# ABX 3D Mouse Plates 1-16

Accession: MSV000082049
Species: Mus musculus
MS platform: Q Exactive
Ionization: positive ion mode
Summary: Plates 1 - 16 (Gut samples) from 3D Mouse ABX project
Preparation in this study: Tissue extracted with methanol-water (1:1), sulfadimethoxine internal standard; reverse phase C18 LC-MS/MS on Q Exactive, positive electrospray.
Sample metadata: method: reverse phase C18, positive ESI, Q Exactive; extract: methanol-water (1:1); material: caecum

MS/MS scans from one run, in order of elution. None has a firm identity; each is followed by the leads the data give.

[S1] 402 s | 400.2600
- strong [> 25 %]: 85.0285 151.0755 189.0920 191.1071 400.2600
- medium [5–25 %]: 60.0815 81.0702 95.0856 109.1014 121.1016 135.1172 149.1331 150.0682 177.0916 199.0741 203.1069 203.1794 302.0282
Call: Formula candidates: C21H39NO4P+ (87% of fragment height). Assuming C21H39NO4P+: main product ions: 203.1794 C15H23+, 149.1331 C11H17+, 135.1172 C10H15+, 121.1016 C9H13+, 109.1014 C8H13+, 95.0856 C7H11+, 81.0702 C6H9+, 60.0815 C3H10N+. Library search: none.

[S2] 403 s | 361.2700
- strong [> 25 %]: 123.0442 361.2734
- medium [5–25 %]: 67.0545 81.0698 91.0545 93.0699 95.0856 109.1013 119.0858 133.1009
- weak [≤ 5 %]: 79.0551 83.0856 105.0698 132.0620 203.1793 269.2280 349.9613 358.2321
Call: Fragments with one fitting formula: 133.1009 C10H13+, 123.0442 C7H7O2+, 119.0858 C9H11+, 109.1013 C8H13+, 95.0856 C7H11+, 93.0699 C7H9+, 91.0545 C7H7+, 81.0698 C6H9+, 67.0545 C5H7+. No formula scored well. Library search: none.

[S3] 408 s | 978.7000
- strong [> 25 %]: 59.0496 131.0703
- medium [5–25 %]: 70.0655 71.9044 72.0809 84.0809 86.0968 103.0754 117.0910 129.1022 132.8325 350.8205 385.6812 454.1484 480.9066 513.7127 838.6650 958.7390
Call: Fragments with one fitting formula: 131.0703 C6H11O3+, 117.0910 C6H13O2+, 103.0754 C5H11O2+, 86.0968 C5H12N+, 84.0809 C5H10N+, 72.0809 C4H10N+, 70.0655 C4H8N+, 59.0496 C3H7O+. No formula scored well. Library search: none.
